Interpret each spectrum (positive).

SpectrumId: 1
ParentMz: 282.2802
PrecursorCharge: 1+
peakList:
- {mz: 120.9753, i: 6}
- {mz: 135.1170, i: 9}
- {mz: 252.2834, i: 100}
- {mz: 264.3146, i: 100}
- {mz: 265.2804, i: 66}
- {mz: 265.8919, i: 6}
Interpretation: Best ion formula, uncertain: C18H36NO+. This scan alone may not settle the call. Much of the strong signal is not assigned to this ion. tR 8.5 min.

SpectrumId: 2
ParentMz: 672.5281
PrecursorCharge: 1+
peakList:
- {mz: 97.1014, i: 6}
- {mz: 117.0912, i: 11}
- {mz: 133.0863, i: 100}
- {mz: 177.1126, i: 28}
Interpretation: [M+NH4]+ of C34H70O11; a weak lead is CCCCCCCCCCCCCCOCCOCCOCCOCCOCCOCCOCCOCCOCCOCCO or something close to it. tR 8.5 min.
Peak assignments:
- m/z 177.1126 C8H17O4+
- m/z 133.0863 C6H13O3+
- m/z 117.0912 C6H13O2+
- m/z 97.1014 C7H13+
Candidates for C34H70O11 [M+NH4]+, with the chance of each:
- CCCCCCCCCCCCCCOCCOCCOCCOCCOCCOCCOCCOCCOCCOCCO, p=0.49
- none of these, p=0.51

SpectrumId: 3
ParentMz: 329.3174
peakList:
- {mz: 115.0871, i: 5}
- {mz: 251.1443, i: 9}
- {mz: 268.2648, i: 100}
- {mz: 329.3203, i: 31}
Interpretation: Best ion formula, uncertain: C19H41N2O2+. tR 8.6 min.
Peak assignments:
- m/z 329.3203 precursor
- m/z 268.2648 C17H34NO+ (C2H7NO lost)
- m/z 115.0871 C5H11N2O+
Candidates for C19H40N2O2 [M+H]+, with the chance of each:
- N,N-dimethyl-3-(tetradecanoylamino)propan-1-amine oxide, CCCCCCCCCCCCCC(=O)NCCC[N+](C)(C)[O-], p=0.20
- none of these, p=0.80

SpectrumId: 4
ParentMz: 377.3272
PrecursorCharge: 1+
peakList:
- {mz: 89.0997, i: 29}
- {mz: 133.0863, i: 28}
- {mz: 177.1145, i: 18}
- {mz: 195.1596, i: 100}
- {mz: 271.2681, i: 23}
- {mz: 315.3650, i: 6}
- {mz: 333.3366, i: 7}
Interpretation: Ion formula C21H45O5+; adduct and structure open. This scan alone may not settle the call. Much of the strong signal is not assigned to this ion. tR 8.6 min.

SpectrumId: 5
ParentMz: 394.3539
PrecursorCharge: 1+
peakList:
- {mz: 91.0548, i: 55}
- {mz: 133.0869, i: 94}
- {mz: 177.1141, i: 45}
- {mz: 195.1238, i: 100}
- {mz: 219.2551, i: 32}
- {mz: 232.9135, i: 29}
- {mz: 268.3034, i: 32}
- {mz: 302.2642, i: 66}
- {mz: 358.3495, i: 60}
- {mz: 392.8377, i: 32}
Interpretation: Best ion formula, uncertain: C21H48NO5+. tR 8.6 min.

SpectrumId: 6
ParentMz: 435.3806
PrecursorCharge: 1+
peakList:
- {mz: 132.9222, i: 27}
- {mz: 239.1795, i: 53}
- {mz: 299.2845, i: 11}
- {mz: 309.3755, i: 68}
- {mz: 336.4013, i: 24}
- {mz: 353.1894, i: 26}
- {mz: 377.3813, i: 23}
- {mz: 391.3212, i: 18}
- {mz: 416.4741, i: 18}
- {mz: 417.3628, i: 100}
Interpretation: Best ion formula, uncertain: C23H51N2O5+. Another ion of the same compound would help confirm this. tR 8.6 min.

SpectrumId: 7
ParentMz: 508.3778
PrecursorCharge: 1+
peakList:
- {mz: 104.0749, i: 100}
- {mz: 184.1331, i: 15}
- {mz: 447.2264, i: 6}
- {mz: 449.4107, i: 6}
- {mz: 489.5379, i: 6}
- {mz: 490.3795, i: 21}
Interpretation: Best ion formula, uncertain: C26H55NO6P+. tR 8.6 min.
Peak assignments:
- m/z 184.1331 C10H18NO2+

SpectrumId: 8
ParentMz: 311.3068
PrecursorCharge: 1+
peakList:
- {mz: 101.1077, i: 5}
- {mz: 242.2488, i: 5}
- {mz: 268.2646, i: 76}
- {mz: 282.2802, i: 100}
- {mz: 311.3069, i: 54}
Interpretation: C19H39N2O+; most likely C19H38N2O as [M+H]+. No structure assigned. tR 8.7 min.
Peak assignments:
- m/z 311.3069 precursor
- m/z 282.2802 C18H36NO+ (CH3N lost)
- m/z 268.2646 C17H34NO+ (C2H5N lost)
- m/z 242.2488 C15H32NO+ (C4H7N lost)
- m/z 101.1077 C5H13N2+

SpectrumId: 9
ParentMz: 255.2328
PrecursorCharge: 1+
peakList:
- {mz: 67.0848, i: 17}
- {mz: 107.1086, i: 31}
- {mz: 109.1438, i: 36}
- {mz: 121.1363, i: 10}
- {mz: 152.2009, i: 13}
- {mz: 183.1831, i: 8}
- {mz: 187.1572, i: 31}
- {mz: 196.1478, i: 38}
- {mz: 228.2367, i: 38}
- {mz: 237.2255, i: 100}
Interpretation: Ion formula C16H31O2+; adduct and structure open. This scan alone may not settle the call. Much of the strong signal is not assigned to this ion. tR 8.7 min.

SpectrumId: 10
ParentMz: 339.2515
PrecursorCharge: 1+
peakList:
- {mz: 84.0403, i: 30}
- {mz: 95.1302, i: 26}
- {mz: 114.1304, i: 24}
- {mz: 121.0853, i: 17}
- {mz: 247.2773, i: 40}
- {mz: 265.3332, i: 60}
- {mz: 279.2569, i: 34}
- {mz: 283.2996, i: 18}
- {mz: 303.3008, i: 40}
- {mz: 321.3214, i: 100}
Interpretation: Ion formula C18H36NaO4+; adduct and structure open. Another ion of the same compound would help confirm this. Much of the strong signal is not assigned to this ion. tR 8.7 min.

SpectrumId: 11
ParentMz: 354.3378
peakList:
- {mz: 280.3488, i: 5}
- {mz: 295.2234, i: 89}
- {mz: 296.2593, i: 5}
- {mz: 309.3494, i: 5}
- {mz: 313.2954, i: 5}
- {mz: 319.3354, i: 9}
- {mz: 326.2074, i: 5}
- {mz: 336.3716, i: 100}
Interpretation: Best ion formula, uncertain: C22H44NO2+. Much of the strong signal is not assigned to this ion. tR 8.8 min.

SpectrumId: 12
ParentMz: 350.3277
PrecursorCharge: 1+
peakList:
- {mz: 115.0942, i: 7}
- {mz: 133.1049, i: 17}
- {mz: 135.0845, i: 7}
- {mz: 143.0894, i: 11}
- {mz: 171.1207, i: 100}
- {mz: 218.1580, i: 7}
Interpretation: Best ion formula, uncertain: C19H44NO4+. Another ion of the same compound would help confirm this. Much of the strong signal is not assigned to this ion. tR 8.8 min.

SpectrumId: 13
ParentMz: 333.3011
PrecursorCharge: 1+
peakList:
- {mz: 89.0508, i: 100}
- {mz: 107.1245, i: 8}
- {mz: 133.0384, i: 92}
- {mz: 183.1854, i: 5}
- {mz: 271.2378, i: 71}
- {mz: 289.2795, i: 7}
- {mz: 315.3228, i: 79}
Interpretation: Ion formula C19H41O4+; adduct and structure open. This scan alone may not settle the call. Much of the strong signal is not assigned to this ion. tR 8.8 min.

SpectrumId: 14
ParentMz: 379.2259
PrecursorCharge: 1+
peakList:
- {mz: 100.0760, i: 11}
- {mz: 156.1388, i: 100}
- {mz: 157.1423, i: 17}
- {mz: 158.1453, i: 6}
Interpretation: Low-mass fragments fit 156.1388 C9H18NO+, 100.0760 C5H10NO+. tR 8.9 min.

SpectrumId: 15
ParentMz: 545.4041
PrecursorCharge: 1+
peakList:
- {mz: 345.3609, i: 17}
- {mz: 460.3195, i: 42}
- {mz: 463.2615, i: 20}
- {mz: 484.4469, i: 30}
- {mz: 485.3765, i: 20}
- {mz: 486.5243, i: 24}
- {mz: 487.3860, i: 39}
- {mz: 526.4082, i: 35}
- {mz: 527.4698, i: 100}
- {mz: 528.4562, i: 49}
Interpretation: Ion formula C28H58NaO8+; adduct and structure open. Another ion of the same compound would help confirm this. tR 8.9 min.

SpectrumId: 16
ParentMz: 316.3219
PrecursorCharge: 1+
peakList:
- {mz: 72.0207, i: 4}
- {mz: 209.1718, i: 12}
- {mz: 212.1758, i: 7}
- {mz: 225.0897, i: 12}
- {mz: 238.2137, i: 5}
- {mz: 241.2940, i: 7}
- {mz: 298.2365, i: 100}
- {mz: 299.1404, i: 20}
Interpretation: Ion formula C19H42NO2+; adduct and structure open. Much of the strong signal is not assigned to this ion. tR 9.0 min.

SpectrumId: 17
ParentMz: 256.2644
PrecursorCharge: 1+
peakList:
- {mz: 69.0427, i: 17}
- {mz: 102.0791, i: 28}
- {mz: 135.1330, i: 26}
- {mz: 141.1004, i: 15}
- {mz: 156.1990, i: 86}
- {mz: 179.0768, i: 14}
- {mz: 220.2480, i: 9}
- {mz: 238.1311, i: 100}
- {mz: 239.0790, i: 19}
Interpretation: Best ion formula, uncertain: C16H34NO+. This scan alone may not settle the call. Much of the strong signal is not assigned to this ion. tR 9.0 min.

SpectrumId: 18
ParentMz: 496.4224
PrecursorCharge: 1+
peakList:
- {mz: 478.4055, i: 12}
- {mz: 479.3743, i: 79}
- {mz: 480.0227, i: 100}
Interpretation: Ion formula C26H58NO7+; adduct and structure open. This scan alone may not settle the call. Much of the strong signal is not assigned to this ion. tR 9.0 min.

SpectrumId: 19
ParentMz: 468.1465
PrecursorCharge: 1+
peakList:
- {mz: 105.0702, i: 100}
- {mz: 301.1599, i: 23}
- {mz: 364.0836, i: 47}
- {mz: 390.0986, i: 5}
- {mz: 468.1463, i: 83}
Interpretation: Best ion formula, uncertain: C29H26NOS2+. tR 9.1 min.
Peak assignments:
- m/z 468.1463 precursor
- m/z 390.0986 C23H20NOS2+ (C6H6 lost)
- m/z 364.0836 C21H18NOS2+
- m/z 301.1599 C22H21O+
- m/z 105.0702 C8H9+

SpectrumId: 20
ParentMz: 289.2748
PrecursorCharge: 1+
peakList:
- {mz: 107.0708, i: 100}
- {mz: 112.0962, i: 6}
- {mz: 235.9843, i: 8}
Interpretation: C17H37O3+; most likely C17H36O3 as [M+H]+. No structure assigned. tR 9.1 min.
Peak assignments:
- m/z 107.0708 C4H11O3+

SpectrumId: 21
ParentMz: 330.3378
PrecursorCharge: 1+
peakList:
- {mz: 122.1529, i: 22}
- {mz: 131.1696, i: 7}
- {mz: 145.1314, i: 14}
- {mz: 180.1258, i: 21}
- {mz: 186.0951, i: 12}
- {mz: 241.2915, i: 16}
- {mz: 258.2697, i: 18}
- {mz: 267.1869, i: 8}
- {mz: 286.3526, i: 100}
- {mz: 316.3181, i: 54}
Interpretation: Best ion formula, uncertain: C20H44NO2+. tR 9.2 min.

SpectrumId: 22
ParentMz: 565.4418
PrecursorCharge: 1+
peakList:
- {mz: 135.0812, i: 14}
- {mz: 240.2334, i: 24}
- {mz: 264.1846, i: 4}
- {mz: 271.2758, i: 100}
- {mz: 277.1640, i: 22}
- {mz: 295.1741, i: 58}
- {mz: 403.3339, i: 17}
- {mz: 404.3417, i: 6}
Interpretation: Tentative formulas, best first: C33H61N2O3S+, score 0.51. Top candidate: [M+H]+ of C33H60N2O3S. Under C33H61N2O3S+: assigned ions: 403.3339 C25H43N2O2+, 295.1741 C17H27O2S+, 277.1640 C17H25OS+, 271.2758 C16H35N2O+, 240.2334 C15H30NO+, 135.0812 C9H11O+. tR 9.2 min.

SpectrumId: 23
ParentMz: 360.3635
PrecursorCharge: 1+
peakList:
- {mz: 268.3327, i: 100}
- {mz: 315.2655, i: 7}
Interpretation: Best ion formula, uncertain: C25H46N+. Much of the strong signal is not assigned to this ion. tR 9.2 min.

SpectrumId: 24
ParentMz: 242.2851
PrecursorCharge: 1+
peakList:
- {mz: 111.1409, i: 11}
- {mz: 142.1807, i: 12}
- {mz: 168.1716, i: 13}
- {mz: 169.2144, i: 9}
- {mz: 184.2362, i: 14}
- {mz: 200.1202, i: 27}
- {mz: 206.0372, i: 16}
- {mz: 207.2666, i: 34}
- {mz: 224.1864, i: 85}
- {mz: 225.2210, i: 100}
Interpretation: Best ion formula, uncertain: C16H36N+. Much of the strong signal is not assigned to this ion. tR 9.2 min.

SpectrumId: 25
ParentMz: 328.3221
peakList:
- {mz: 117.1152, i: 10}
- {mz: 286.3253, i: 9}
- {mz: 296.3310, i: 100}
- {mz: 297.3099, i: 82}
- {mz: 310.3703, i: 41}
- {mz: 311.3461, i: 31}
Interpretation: Ion formula C20H42NO2+; adduct and structure open. Much of the strong signal is not assigned to this ion. tR 9.2 min.

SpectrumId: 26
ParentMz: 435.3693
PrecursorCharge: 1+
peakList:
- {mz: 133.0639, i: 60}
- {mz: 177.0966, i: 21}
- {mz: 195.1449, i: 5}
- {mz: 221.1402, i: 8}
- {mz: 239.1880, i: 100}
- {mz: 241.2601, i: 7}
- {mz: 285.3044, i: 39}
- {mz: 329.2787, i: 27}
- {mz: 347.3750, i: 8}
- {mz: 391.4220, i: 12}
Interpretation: Ion formula C24H51O6+; adduct and structure open. This scan alone may not settle the call. Much of the strong signal is not assigned to this ion. tR 9.3 min.

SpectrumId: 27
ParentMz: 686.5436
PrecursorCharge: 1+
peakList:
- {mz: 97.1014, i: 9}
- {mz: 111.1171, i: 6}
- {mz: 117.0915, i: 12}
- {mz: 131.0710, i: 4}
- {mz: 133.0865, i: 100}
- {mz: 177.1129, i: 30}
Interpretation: [M+NH4]+ of C35H72O11; a weak lead is CCCCCCCCCCCCCCCOCCOCCOCCOCCOCCOCCOCCOCCOCCOCCO or something close to it. tR 9.3 min.
Peak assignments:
- m/z 177.1129 C8H17O4+
- m/z 133.0865 C6H13O3+
- m/z 131.0710 C6H11O3+
- m/z 117.0915 C6H13O2+
- m/z 111.1171 C8H15+
- m/z 97.1014 C7H13+
Candidates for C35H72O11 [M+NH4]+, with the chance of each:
- CCCCCCCCCCCCCCCOCCOCCOCCOCCOCCOCCOCCOCCOCCOCCO, p=0.33
- none of these, p=0.67

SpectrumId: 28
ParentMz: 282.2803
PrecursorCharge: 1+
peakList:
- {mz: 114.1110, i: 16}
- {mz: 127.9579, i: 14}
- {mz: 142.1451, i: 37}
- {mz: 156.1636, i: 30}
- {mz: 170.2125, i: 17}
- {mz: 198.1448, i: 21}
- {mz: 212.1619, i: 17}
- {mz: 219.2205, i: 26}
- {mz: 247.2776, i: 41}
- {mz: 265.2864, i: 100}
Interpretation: Best ion formula, uncertain: C18H36NO+. This scan alone may not settle the call. Much of the strong signal is not assigned to this ion. tR 9.3 min.

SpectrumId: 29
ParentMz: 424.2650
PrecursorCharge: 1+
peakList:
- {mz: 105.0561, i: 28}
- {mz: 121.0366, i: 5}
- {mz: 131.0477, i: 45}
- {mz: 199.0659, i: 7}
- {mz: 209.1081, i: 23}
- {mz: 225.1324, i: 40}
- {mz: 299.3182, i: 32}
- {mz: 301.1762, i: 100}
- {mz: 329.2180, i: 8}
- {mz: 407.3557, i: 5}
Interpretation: Ion formula C30H34NO+; adduct and structure open. This scan alone may not settle the call. Much of the strong signal is not assigned to this ion. tR 9.3 min.

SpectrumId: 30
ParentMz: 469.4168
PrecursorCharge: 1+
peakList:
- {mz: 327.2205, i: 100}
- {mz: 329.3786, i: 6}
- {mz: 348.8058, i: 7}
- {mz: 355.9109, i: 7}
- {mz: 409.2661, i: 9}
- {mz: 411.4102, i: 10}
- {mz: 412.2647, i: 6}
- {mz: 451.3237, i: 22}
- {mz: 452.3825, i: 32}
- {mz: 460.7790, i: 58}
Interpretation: Ion formula C31H53N2O+; adduct and structure open. This scan alone may not settle the call. Much of the strong signal is not assigned to this ion. tR 9.4 min.

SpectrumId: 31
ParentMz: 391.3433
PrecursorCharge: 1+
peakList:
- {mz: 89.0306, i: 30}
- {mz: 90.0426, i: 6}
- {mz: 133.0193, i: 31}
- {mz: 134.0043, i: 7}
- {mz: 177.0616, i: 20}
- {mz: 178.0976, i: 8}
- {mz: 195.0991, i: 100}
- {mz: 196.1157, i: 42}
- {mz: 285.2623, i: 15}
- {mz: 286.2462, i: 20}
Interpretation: Ion formula C22H47O5+; adduct and structure open. This scan alone may not settle the call. Much of the strong signal is not assigned to this ion. tR 9.5 min.

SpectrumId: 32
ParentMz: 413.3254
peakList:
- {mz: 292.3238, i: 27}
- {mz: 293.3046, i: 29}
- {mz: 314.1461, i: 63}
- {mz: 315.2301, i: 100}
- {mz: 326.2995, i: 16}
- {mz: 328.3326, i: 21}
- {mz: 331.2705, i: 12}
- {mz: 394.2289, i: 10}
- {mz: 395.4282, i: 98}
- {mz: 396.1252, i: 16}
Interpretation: Ion formula C22H46NaO5+; adduct and structure open. Another ion of the same compound would help confirm this. tR 9.5 min.

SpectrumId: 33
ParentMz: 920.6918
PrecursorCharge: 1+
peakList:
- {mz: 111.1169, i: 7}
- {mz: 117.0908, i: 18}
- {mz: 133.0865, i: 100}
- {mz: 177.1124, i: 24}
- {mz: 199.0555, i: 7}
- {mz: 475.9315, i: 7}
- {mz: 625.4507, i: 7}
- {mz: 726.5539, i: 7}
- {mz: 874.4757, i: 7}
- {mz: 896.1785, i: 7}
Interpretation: C46H98NO16+; most likely C46H94O16 as [M+NH4]+. No structure assigned. This scan alone may not settle the call. tR 9.5 min.
Peak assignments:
- m/z 177.1124 C8H17O4+
- m/z 133.0865 C6H13O3+
- m/z 117.0908 C6H13O2+
- m/z 111.1169 C8H15+
Candidates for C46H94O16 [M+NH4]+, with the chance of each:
- CCCCCCCCCCCCCCCCOCCOCCOCCOCCOCCOCCOCCOCCOCCOCCOCCOCCOCCOCCOCCO, p=0.33
- none of these, p=0.67

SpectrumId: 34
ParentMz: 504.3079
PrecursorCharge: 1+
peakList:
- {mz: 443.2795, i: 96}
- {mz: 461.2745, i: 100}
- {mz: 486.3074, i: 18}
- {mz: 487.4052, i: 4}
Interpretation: Best ion formula, uncertain: C23H48NNaO7P+. This scan alone may not settle the call. Much of the strong signal is not assigned to this ion. tR 9.6 min.

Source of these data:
Organism or sample type: Homo sapiens
Acquired on: LTQ Orbitrap Velos
Preparation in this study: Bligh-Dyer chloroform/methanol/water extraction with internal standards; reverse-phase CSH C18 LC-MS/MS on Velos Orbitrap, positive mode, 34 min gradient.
Strain: HEK293T
Treatment: GFP plasmid
Material: cells
Time: 48 h
Project: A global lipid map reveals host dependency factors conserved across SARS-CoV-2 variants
